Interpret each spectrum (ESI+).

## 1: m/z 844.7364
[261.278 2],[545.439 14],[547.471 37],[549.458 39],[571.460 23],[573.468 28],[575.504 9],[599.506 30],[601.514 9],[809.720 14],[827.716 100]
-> The ion is C53H98NO6+. A better scan would help confirm this. Eluted at 26.8 min.

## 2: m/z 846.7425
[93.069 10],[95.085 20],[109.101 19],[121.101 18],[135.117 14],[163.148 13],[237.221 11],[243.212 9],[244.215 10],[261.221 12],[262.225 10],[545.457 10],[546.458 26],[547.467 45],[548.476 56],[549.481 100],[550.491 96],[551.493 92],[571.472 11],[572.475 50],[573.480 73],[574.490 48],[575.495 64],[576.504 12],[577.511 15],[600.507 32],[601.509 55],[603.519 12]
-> Ion formula probably C53H98NO6+. The selected precursor is its M+2 isotope peak. Eluted at 26.9 min.

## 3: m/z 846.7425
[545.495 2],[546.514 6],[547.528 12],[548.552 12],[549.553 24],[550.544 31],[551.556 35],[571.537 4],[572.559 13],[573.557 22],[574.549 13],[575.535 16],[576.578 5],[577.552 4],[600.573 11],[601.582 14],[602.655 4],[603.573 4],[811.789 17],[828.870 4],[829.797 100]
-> The ion is C53H98NO6+. The selected precursor is its M+2 isotope peak. Eluted at 26.9 min.

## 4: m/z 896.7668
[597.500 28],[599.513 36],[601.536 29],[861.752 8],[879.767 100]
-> The ion is C57H102NO6+. Class: Glycerolipids. A better scan would help confirm this. (p = 0.98). Eluted at 26.9 min.
Fragment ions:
  879.767: C57H101NO5+•

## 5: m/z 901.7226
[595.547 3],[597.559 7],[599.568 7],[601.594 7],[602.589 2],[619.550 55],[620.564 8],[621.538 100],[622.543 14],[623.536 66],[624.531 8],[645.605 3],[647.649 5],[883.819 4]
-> Ion formula probably C57H98NaO6+. A better scan would help confirm this. (p = 0.73). Eluted at 26.9 min.
Fragment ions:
  647.649: C47H83+
  623.536: C40H72NaO3+
  601.594: C41H77O2+

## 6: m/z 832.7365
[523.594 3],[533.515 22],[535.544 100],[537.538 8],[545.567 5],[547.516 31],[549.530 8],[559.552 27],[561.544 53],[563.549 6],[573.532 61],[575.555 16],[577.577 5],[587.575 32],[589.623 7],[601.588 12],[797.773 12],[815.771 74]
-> Ion formula probably C52H98NO6+. Eluted at 27.0 min.

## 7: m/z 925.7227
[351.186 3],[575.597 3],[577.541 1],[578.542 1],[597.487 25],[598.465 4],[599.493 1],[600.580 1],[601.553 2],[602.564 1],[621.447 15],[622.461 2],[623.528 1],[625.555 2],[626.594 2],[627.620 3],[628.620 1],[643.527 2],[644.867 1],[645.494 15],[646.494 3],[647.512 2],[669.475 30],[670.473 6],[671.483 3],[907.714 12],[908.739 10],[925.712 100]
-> Ion formula probably C61H97O6+. A better scan would help confirm this. Eluted at 27.0 min.

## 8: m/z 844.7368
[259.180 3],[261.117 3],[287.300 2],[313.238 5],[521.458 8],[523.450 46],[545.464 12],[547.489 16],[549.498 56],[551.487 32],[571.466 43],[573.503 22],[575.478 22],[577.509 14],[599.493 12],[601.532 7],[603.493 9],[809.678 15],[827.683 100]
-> The ion is C53H98NO6+. Some main peaks are unassigned, so the spectrum may be mixed. Eluted at 27.0 min.

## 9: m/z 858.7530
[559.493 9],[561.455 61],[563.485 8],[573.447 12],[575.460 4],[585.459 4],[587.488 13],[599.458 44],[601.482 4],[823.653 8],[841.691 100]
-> Ion formula probably C54H100NO6+. A better scan would help confirm this. Some main peaks are unassigned, so the spectrum may be mixed. Eluted at 27.0 min.

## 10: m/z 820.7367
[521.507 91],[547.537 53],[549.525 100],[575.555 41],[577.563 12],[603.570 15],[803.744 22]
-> The ion is C51H98NO6+. A better scan would help confirm this. Eluted at 27.1 min.

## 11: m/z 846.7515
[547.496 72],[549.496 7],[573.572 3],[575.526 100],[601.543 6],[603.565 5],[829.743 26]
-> The ion is C53H100NO6+. A better scan would help confirm this. (p = 0.92). Eluted at 27.1 min.
Fragment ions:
  575.526: C34H71O6+
  547.496: C35H65NO3+•

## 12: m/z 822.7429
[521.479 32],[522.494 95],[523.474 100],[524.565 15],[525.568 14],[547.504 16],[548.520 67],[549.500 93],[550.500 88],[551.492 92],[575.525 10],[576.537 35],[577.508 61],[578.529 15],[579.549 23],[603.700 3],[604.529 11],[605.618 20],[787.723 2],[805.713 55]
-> Ion formula probably C51H98NO6+. The selected precursor is its M+2 isotope peak. Eluted at 27.1 min.

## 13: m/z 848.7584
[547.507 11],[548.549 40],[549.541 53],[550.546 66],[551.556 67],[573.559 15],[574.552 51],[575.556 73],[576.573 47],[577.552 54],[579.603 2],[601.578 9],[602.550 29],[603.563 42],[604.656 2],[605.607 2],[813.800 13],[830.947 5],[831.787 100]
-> The ion is C53H100NO6+. The selected precursor is its M+2 isotope peak. Eluted at 27.2 min.

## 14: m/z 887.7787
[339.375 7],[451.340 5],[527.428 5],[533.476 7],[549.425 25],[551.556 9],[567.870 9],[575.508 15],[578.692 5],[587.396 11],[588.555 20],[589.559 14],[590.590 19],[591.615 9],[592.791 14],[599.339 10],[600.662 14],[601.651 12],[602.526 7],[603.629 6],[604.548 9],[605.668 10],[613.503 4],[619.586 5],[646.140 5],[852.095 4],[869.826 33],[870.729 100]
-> Ion formula probably C55H103N2O6+. This ion alone may not settle the call. Eluted at 27.2 min.

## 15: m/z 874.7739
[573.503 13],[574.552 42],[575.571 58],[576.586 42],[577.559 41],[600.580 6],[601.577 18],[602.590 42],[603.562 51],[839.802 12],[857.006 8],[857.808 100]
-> Ion formula probably C55H102NO6+. The selected precursor is its M+2 isotope peak. Eluted at 27.2 min.

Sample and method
Acquired on: LTQ Velos ETD
Run type: pooled QC
Method: LC-MS/MS lipidomics positive mode
Dataset: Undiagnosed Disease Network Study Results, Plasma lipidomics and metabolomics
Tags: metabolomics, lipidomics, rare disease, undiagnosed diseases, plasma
